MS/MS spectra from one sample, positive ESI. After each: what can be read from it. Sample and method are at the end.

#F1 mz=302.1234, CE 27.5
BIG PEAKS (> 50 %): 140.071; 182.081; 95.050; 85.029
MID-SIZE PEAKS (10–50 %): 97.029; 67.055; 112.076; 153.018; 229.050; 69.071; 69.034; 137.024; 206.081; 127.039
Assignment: Ion C13H20NO7+, likely [M+H]+ of C13H19NO7; structure open.
Chance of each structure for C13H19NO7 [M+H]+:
- CCC1=C(C)C(=O)N(C2OC(CO)C(O)C(O)C2O)C1=O (0.39)
- other (0.61)
Peaks:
- 67.055 C5H7+
- 69.034 C4H5O+
- 69.071 C5H9+
- 85.029 C4H5O2+
- 95.050 C6H7O+
- 97.029 C5H5O2+
- 112.076 C6H10NO+
- 127.039 C6H7O3+
- 137.024 C7H5O3+
- 140.071 C7H10NO2+
- 153.018 C7H5O4+
- 182.081 C9H12NO3+
- 206.081 C11H12NO3+ (C2H8O4 lost)

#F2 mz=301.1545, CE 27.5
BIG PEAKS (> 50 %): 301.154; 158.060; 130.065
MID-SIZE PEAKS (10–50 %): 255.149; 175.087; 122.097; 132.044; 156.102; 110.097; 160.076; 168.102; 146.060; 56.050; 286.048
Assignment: Tentatively O=C(O)C1CC2(C(=O)Nc3ccccc32)C2(CCCCC2)N1 (C17H20N2O3, [M+H]+).
Chance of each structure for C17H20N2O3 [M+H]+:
- O=C(O)C1CC2(C(=O)Nc3ccccc32)C2(CCCCC2)N1 (0.58)
- other (0.42)
Peaks:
- 56.050 C3H6N+
- 110.097 C7H12N+
- 122.097 C8H12N+
- 130.065 C9H8N+
- 132.044 C8H6NO+
- 146.060 C9H8NO+
- 156.102 C8H14NO2+
- 158.060 C10H8NO+
- 160.076 C10H10NO+
- 168.102 C9H14NO2+
- 175.087 C10H11N2O+
- 255.149 C16H19N2O+ (CH2O2 lost)
- 301.154 C17H21N2O3+ (precursor)

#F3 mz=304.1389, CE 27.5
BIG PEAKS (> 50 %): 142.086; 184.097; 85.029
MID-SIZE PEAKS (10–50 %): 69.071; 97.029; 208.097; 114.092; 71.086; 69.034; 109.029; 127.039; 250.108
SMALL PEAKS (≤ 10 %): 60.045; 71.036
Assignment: Ion C13H22NO7+, likely [M+H]+ of C13H21NO7; structure open.
Peaks:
- 60.045 C2H6NO+
- 69.034 C4H5O+
- 69.071 C5H9+
- 71.086 C5H11+
- 85.029 C4H5O2+
- 97.029 C5H5O2+
- 109.029 C6H5O2+
- 114.092 C6H12NO+
- 127.039 C6H7O3+
- 142.086 C7H12NO2+
- 184.097 C9H14NO3+
- 208.097 C11H14NO3+ (C2H8O4 lost)
- 250.108 C13H16NO4+ (3 H2O lost)

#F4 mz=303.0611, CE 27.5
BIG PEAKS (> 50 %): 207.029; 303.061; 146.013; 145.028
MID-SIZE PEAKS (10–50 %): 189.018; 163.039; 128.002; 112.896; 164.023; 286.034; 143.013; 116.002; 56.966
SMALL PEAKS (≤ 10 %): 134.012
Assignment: Reads as metal adduct ion.

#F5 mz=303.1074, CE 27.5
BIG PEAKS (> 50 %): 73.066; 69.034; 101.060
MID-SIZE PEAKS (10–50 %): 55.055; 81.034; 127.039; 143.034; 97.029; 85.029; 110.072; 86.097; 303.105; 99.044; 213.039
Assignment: By mass alone: 127.039 C6H7O3+, 110.072 C5H8N3+, 101.060 C5H9O2+, 99.044 C5H7O2+, 97.029 C5H5O2+, 86.097 C5H12N+. Formula: undetermined. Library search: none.

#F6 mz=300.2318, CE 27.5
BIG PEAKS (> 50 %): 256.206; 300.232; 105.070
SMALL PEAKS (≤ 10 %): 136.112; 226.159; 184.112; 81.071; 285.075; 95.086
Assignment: Tentative composition C20H30NO+.
Peaks:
- 105.070 C8H9+
- 136.112 C9H14N+
- 184.112 C13H14N+
- 226.159 C16H20N+ (C4H10O lost)
- 256.206 C18H26N+ (C2H4O lost)
- 300.232 C20H30NO+ (precursor)

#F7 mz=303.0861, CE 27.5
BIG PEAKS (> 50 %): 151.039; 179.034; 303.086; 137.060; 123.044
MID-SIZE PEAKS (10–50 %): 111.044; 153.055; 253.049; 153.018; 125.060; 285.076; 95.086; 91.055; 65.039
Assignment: [M+H]+ of C16H14O6; a weak lead is secundiflorol H, COc1ccc(C2COc3cc(O)cc(O)c3C2=O)cc1O or something close to it.
Peaks:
- 65.039 C5H5+
- 91.055 C7H7+
- 111.044 C6H7O2+
- 123.044 C7H7O2+
- 125.060 C7H9O2+
- 137.060 C8H9O2+
- 151.039 C8H7O3+
- 153.018 C7H5O4+
- 153.055 C8H9O3+
- 179.034 C9H7O4+
- 253.049 C15H9O4+ (CH6O2 lost)
- 285.076 C16H13O5+ (H2O lost)
- 303.086 C16H15O6+ (precursor)

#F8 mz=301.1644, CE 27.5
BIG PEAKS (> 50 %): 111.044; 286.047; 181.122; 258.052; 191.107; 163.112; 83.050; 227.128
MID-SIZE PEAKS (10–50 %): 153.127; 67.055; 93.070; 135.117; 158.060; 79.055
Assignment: Tentative composition C15H25O6+.
Peaks:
- 67.055 C5H7+
- 79.055 C6H7+
- 83.050 C5H7O+
- 93.070 C7H9+
- 111.044 C6H7O2+
- 135.117 C10H15+
- 153.127 C10H17O+
- 163.112 C11H15O+
- 181.122 C11H17O2+
- 191.107 C12H15O2+
- 227.128 C12H19O4+ (C3H6O2 lost)

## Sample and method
Source given for the study: Sesbania cannabina
Instrument: Q Exactive
Study: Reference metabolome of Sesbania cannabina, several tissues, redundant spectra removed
